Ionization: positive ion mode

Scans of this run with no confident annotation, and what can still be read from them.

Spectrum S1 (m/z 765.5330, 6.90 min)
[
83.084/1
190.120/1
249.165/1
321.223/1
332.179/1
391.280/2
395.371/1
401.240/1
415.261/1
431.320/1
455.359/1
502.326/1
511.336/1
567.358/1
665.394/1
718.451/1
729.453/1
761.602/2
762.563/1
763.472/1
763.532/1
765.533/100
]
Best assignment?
Tentative composition C38H78NaO13+. Another ion of the same compound would help confirm this.

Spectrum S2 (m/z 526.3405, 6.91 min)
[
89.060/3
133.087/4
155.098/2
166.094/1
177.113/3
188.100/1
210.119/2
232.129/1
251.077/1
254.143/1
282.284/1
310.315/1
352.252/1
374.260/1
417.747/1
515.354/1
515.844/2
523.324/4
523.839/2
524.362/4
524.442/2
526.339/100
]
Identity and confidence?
Fragments with one fitting formula: 89.060 C4H9O2+. Often a marker: 89.060 (polyethylene glycol unit); isomers are possible. No formula scored well. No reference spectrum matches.

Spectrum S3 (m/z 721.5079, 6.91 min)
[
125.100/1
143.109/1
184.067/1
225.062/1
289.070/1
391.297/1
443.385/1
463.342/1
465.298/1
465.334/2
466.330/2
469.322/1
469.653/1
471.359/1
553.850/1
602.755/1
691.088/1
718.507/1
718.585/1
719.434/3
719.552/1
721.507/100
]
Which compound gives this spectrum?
Tentative composition C36H74NaO12+. Another ion of the same compound would help confirm this.

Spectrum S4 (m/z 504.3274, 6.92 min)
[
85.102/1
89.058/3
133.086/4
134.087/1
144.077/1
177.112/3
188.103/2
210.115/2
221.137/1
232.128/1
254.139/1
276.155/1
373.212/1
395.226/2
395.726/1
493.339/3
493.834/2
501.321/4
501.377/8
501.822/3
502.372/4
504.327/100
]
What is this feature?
Fragments with one fitting formula: 133.086 C6H13O3+, 85.102 C6H13+. Often a marker: 133.086 (polyethylene glycol unit); isomers are possible. No formula scored well. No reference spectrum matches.

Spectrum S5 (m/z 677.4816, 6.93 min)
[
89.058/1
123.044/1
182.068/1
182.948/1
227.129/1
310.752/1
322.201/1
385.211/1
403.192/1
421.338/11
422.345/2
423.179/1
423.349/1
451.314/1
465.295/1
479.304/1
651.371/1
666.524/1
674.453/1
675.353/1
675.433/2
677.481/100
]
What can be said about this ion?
Tentative composition C34H70NaO11+. Another ion of the same compound would help confirm this.

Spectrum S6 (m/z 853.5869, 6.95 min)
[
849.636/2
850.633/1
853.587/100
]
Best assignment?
Tentative composition C42H86NaO15+. Another ion of the same compound would help confirm this.

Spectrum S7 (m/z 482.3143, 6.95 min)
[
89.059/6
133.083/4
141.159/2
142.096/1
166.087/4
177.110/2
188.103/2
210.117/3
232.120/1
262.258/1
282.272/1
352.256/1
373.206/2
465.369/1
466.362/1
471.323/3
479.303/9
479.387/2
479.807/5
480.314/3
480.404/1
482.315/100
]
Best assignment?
Fragments with one fitting formula: 166.087 C9H12NO2+, 89.059 C4H9O2+. Often a marker: 89.059 (polyethylene glycol unit); isomers are possible. No formula scored well. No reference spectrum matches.

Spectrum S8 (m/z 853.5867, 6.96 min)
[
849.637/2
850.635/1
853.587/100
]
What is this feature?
Tentative composition C42H86NaO15+. Another ion of the same compound would help confirm this.

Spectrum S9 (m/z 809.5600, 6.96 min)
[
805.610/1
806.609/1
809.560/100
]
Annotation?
Tentative composition C40H82NaO14+. Another ion of the same compound would help confirm this.

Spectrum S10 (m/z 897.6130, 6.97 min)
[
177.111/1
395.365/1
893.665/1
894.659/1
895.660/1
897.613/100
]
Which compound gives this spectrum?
Tentative composition C44H90NaO16+. Another ion of the same compound would help confirm this.

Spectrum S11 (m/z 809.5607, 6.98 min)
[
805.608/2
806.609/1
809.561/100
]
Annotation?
Tentative composition C40H82NaO14+. Another ion of the same compound would help confirm this.

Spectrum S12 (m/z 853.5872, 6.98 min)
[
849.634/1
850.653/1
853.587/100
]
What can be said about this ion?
Tentative composition C42H86NaO15+. Another ion of the same compound would help confirm this.

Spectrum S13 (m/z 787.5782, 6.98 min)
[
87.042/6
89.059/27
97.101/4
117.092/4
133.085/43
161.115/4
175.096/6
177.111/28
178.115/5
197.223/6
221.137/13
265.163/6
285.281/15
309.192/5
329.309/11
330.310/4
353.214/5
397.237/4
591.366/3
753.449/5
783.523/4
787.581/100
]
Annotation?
Tentative composition C40H83O14+. Another ion of the same compound would help confirm this. Estimated probability 0.71.
Annotated peaks: 89.059 = C4H9O2+; 97.101 = C7H13+; 133.085 = C6H13O3+; 175.096 = C8H15O4+; 177.111 = C8H17O4+; 221.137 = C10H21O5+; 397.237 = C25H33O4+; 787.581 = C40H83O14+ precursor

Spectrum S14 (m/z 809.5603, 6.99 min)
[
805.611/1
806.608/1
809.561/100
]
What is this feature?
Tentative composition C40H82NaO14+. Another ion of the same compound would help confirm this.

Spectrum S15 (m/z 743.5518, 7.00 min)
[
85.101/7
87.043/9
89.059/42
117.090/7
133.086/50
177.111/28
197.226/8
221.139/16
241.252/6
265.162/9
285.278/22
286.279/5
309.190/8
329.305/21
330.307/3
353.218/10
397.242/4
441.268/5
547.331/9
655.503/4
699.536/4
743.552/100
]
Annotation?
C38H79O13+; most likely C38H78O13 as [M+H]+. No structure assigned. Class: Organooxygen compounds. Estimated probability 0.80.
Chance of each structure for C38H78O13 [M+H]+: CCCCCCCCCCCCCCOCCOCCOCCOCCOCCOCCOCCOCCOCCOCCOCCOCCO 0.46; not listed 0.54
Annotated peaks: 85.101 = C6H13+; 87.043 = C4H7O2+; 89.059 = C4H9O2+; 117.090 = C6H13O2+; 133.086 = C6H13O3+; 177.111 = C8H17O4+; 197.226 = C14H29+; 221.139 = C10H21O5+; 241.252 = C16H33O+; 285.278 = C18H37O2+; 309.190 = C14H29O7+; 329.305 = C20H41O3+; 397.242 = C18H37O9+; 441.268 = C20H41O10+; 547.331 = C24H51O13+ (loss of C14H28); 743.552 = C38H79O13+ precursor

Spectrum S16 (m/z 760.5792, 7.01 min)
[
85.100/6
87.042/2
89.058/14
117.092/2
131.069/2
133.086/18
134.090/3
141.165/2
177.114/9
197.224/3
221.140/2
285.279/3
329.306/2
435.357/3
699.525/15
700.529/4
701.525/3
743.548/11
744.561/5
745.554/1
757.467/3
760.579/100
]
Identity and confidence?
Tentative composition C38H82NO13+. This scan alone may not settle the call. Estimated probability 0.77.
Annotated peaks: 117.092 = C6H13O2+; 131.069 = C6H11O3+; 133.086 = C6H13O3+; 177.114 = C11H15NO+•; 221.140 = C13H19NO2+•; 285.279 = C18H37O2+; 329.306 = C23H39N+•; 699.525 = C36H75O12+ (loss of C2H7NO); 743.548 = C38H79O13+ (loss of NH3); 760.579 = C38H82NO13+ precursor

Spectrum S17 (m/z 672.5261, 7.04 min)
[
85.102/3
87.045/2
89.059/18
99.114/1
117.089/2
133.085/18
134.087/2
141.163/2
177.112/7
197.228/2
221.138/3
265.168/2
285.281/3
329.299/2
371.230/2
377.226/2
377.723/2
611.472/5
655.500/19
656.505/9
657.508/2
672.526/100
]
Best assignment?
Tentative composition C34H74NO11+. This scan alone may not settle the call. Estimated probability 0.79.
Chance of each structure for C34H70O11 [M+NH4]+: CCCCCCCCCCCCCCOCCOCCOCCOCCOCCOCCOCCOCCOCCOCCO 0.15; not listed 0.85
Annotated peaks: 85.102 = C6H13+; 87.045 = C4H7O2+; 89.059 = C4H9O2+; 133.085 = C6H13O3+; 141.163 = C10H21+; 177.112 = C8H17O4+; 221.138 = C10H21O5+; 611.472 = C32H67O10+ (loss of C2H7NO); 655.500 = C34H71O11+ (loss of NH3); 672.526 = C34H74NO11+ precursor

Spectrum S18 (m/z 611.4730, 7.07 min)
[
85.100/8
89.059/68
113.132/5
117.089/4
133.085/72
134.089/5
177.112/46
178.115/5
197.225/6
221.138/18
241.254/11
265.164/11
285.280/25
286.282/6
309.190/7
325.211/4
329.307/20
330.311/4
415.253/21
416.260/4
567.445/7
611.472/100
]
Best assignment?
[M+H]+ of C32H66O10; probably CCCCCCCCCCCCCCOCCOCCOCCOCCOCCOCCOCCOCCOCCO or a near isomer. Class: Organooxygen compounds. Estimated probability 0.72.
Chance of each structure for C32H66O10 [M+H]+: CCCCCCCCCCCCCCOCCOCCOCCOCCOCCOCCOCCOCCOCCO 0.72; not listed 0.28
Annotated peaks: 85.100 = C6H13+; 89.059 = C4H9O2+; 113.132 = C8H17+; 133.085 = C6H13O3+; 177.112 = C8H17O4+; 221.138 = C10H21O5+; 265.164 = C12H25O6+; 309.190 = C14H29O7+; 415.253 = C18H39O10+ (loss of C14H28); 567.445 = C30H63O9+ (loss of C2H4O); 611.472 = C32H67O10+ precursor

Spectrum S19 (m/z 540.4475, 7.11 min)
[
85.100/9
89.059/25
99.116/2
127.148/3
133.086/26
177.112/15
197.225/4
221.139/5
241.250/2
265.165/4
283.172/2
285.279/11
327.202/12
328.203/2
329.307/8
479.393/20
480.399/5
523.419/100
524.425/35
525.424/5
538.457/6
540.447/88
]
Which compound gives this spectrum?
C28H62NO8+; most likely C28H58O8 as [M+NH4]+. No structure assigned. Class: Organooxygen compounds. Estimated probability 0.89.
Chance of each structure for C28H58O8 [M+NH4]+: CCCCCCCCCCCCCCOCCOCCOCCOCCOCCOCCOCCO 0.52; not listed 0.48
Annotated peaks: 285.279 = C18H37O2+; 327.202 = C14H31O8+; 479.393 = C26H55O7+ (loss of C2H7NO); 523.419 = C28H59O8+ (loss of NH3); 540.447 = C28H62NO8+ precursor

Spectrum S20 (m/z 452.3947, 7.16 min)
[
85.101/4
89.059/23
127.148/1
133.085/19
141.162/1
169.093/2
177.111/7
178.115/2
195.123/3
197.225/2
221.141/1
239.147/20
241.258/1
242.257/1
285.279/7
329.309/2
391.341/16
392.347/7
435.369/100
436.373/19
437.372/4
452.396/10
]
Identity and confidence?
Tentatively CCCCCCCCCCCCCCOCCOCCOCCOCCOCCO or a related isomer (C24H50O6, [M+NH4]+). Class: Organooxygen compounds. Estimated probability 0.65.
Chance of each structure for C24H50O6 [M+NH4]+: CCCCCCCCCCCCCCOCCOCCOCCOCCOCCO 0.65; not listed 0.35
Annotated peaks: 85.101 = C6H13+; 391.341 = C22H47O5+ (loss of C2H7NO); 435.369 = C24H51O6+ (loss of NH3); 452.396 = C24H54NO6+ precursor

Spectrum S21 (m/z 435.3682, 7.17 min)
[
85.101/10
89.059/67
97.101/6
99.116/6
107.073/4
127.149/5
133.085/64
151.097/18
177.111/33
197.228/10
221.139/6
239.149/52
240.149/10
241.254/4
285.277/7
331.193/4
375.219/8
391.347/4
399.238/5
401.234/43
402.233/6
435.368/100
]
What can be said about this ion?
C24H51O6+; most likely C24H50O6 as [M+H]+. No structure assigned. This scan alone may not settle the call. Estimated probability 0.76.
Chance of each structure for C24H50O6 [M+H]+: CCCCCCCCCCCCCCOCCOCCOCCOCCOCCO 0.27; CCCCCCCCOCCOCCOCCOCCOCCOCCCCCC 0.15; CCCCCCCCCCOCCOCCOCCOCCOCCOCCCC 0.07; CCCCCCCOCCOCCOCCOCCOCCOCCCCCCC 0.04; not listed 0.47
Annotated peaks: 85.101 = C6H13+; 97.101 = C7H13+; 99.116 = C7H15+; 151.097 = C6H15O4+; 239.149 = C10H23O6+ (loss of C14H28); 285.277 = C18H37O2+ (loss of C6H14O4); 435.368 = C24H51O6+ precursor

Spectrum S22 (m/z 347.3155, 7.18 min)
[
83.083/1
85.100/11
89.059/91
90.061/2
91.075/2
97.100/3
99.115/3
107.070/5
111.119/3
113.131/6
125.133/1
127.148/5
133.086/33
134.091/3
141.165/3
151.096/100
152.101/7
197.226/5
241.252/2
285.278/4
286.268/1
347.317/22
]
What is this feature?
[M+H]+ of C20H42O4; probably 2-[2-(2-tetradecoxyethoxy)ethoxy]ethanol, CCCCCCCCCCCCCCOCCOCCOCCO or a near isomer. Class: Organooxygen compounds. Estimated probability 0.73.
Chance of each structure for C20H42O4 [M+H]+: 2-[2-(2-tetradecoxyethoxy)ethoxy]ethanol, CCCCCCCCCCCCCCOCCOCCOCCO 0.73; not listed 0.27
Annotated peaks: 85.100 = C6H13+; 107.070 = C4H11O3+; 113.131 = C8H17+; 127.148 = C9H19+; 151.096 = C6H15O4+ (loss of C14H28); 197.226 = C14H29+ (loss of C6H14O4); 347.317 = C20H43O4+ precursor
